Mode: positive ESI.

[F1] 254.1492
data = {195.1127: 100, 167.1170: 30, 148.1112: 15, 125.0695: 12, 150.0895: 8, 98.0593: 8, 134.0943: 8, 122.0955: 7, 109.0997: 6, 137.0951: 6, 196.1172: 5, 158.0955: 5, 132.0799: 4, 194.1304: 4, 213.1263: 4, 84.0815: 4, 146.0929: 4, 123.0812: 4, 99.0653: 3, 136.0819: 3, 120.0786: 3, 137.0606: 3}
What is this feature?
Fragments with one fitting formula: 167.1170 C9H15N2O+, 148.1112 C10H14N+, 122.0955 C8H12N+. Tentative formulas, best first: C12H20N3O3+ 0.27. RT 0.9 min.

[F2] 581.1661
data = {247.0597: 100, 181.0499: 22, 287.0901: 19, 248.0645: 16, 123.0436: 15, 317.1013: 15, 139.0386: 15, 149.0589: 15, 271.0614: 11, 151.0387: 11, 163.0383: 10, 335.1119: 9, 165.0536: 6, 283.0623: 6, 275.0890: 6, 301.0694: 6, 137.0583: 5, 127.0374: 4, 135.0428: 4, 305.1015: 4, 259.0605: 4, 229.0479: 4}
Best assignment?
C30H29O12+; most likely C30H28O12 as [M+H]+. No structure assigned. (p = 0.83). RT 3.9 min.
Assigned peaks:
  m/z 139.0386 C7H7O3+
  m/z 149.0589 C9H9O2+
  m/z 151.0387 C8H7O3+
  m/z 163.0383 C9H7O3+
  m/z 165.0536 C9H9O3+
  m/z 181.0499 C9H9O4+
  m/z 247.0597 C13H11O5+
  m/z 287.0901 C16H15O5+
  m/z 301.0694 C16H13O6+
  m/z 317.1013 C17H17O6+
  m/z 335.1119 C17H19O7+
Structure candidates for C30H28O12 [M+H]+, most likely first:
  Gambiriin A1, Oc1cc(O)c(CC(O)C(c2ccc(O)c(O)c2)c2c(O)cc(O)c3c2OC(c2ccc(O)c(O)c2)C(O)C3)c(O)c1, p=31%
  Gambiriin A3, Oc1cc(O)c(CC(O)C(c2ccc(O)c(O)c2)c2c(O)cc3c(c2O)CC(O)C(c2ccc(O)c(O)c2)O3)c(O)c1, p=10%
  not listed, p=59%

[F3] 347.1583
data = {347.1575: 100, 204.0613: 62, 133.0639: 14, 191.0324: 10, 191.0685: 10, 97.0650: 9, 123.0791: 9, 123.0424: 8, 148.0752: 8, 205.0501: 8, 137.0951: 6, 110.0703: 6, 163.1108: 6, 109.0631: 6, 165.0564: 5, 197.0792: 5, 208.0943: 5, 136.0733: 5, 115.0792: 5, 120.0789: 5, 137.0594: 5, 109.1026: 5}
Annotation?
Fragments with one fitting formula: 110.0703 C5H8N3+, 97.0650 C6H9O+. RT 3.9 min.

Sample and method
Species named by the depositors: Homo sapiens
Mass spectrometer: maXis
Extract: ethanol
Method: C18 RP-UHPLC, positive polarity, Bruker maXis Impact
Title: CIAO C18-LC-MS/MS Positive Polarity
